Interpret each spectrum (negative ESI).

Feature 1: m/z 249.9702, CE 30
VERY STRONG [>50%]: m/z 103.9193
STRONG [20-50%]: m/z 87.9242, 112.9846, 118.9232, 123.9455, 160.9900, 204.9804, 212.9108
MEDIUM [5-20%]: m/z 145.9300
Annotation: Reads as inorganic or metal-containing ion. Confidence 0.80. The spectrum may be mixed. Eluted at 1.8 min.

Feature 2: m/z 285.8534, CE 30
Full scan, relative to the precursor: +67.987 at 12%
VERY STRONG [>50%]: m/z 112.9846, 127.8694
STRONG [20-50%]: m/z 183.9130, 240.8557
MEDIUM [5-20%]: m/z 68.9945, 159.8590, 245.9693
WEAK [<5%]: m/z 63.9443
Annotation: Reads as inorganic or metal-containing ion. Confidence 0.80. Eluted at 1.8 min.

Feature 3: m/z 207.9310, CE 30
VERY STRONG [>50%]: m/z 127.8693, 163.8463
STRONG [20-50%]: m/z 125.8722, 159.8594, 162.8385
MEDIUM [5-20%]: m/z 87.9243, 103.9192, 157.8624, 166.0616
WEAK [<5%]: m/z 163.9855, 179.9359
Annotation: Reads as inorganic or metal-containing ion. Confidence 0.80. The spectrum may be mixed. Eluted at 1.8 min.

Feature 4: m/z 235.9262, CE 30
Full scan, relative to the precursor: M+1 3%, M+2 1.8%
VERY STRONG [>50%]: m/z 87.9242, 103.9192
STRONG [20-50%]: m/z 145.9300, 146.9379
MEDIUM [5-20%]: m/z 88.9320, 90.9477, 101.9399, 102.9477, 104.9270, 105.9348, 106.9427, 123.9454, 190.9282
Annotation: Reads as inorganic or metal-containing ion. Confidence 0.80. Eluted at 1.8 min.

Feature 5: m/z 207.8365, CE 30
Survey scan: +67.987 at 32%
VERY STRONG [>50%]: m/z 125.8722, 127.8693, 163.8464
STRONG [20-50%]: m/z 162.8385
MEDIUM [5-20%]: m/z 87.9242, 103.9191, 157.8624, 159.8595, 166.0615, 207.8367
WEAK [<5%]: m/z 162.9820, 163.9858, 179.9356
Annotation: Reads as inorganic or metal-containing ion. Confidence 0.80. Eluted at 1.7 min.

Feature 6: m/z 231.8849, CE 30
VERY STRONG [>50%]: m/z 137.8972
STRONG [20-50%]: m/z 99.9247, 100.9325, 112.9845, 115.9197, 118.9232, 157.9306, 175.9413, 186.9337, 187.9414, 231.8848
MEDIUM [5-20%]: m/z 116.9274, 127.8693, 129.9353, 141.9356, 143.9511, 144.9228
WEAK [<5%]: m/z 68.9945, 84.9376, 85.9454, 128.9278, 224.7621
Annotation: Reads as inorganic or metal-containing ion. Confidence 0.80. The spectrum may be mixed. Eluted at 1.7 min.

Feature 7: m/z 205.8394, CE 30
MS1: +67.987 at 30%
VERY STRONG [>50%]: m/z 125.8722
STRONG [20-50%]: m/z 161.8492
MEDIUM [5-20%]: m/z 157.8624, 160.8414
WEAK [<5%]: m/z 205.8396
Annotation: Reads as inorganic or metal-containing ion. Confidence 0.80. Eluted at 1.7 min.

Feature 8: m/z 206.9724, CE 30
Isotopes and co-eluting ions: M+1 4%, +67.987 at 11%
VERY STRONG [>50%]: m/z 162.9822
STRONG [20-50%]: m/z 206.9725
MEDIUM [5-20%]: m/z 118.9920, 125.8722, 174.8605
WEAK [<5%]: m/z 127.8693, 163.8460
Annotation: Reads as inorganic or metal-containing ion. Confidence 0.80. Eluted at 1.7 min.

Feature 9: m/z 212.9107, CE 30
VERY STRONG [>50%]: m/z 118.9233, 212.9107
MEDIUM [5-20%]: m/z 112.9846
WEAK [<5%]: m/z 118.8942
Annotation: Reads as inorganic or metal-containing ion. Confidence 0.80. Eluted at 1.8 min.

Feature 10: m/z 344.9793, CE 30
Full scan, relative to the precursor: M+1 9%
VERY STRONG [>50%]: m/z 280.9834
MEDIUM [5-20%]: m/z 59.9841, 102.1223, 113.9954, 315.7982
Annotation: Reads as inorganic or metal-containing ion. Confidence 0.65. Eluted at 1.8 min.

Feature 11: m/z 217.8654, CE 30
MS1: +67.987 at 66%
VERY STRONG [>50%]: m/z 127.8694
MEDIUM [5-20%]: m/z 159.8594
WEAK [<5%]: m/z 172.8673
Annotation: Reads as inorganic or metal-containing ion. Confidence 0.80. Eluted at 1.8 min.

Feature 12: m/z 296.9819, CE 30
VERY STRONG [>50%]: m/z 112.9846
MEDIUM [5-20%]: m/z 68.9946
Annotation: Reads as inorganic or metal-containing ion. Confidence 0.65. The spectrum may be mixed. Eluted at 1.7 min.

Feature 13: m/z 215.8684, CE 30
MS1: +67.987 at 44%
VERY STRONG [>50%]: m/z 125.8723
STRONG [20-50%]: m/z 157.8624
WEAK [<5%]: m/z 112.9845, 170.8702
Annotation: Reads as inorganic or metal-containing ion. Confidence 0.80. Eluted at 1.8 min.

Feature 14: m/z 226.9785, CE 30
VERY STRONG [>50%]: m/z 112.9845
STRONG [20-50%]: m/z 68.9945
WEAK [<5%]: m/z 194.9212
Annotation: Reads as inorganic or metal-containing ion. This scan alone may not settle the call. Confidence 0.78. Eluted at 1.8 min.

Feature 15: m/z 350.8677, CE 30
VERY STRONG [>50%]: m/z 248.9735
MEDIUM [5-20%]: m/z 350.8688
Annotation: Reads as inorganic or metal-containing ion. Confidence 0.65. Eluted at 1.7 min.

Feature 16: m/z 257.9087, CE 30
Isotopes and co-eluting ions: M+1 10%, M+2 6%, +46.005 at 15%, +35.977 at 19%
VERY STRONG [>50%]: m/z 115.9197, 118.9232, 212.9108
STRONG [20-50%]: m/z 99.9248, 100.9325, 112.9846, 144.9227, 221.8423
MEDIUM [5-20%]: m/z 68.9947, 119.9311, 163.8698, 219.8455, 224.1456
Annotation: Reads as inorganic or metal-containing ion. Confidence 0.80. Eluted at 1.7 min.

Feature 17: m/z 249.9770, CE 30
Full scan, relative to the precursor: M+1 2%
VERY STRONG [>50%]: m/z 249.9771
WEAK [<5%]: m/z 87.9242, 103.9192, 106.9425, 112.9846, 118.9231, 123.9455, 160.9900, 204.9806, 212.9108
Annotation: Reads as inorganic or metal-containing ion. Confidence 0.80. Eluted at 1.8 min.

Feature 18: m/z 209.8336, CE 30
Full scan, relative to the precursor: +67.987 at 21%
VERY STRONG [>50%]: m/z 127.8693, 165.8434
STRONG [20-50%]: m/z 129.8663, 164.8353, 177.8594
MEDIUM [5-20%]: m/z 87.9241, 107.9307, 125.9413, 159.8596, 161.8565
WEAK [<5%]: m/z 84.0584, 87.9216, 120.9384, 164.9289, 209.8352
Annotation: Reads as inorganic or metal-containing ion. Confidence 0.80. Eluted at 1.8 min.

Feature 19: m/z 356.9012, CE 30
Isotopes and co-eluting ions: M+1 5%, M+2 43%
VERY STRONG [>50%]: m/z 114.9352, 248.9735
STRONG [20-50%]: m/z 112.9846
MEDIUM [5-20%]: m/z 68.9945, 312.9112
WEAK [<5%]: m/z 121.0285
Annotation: Reads as inorganic or metal-containing ion. Confidence 0.80. Eluted at 1.8 min.

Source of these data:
Mass spectrometer: Thermo Q Exactive HF-X Orbitrap
Preparation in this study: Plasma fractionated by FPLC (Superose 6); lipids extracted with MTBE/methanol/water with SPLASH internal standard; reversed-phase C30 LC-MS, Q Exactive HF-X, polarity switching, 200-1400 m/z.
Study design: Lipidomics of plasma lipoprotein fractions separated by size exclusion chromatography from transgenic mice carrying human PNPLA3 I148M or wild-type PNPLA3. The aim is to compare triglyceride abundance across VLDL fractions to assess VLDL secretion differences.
Run type: pooled QC
Method: reversed phase C30, polarity switching
Sample: material: Blood (plasma); chromatography: Reversed phase; Thermo Accucore C30 (150 x 2.1 mm, 2.6 µm)
Data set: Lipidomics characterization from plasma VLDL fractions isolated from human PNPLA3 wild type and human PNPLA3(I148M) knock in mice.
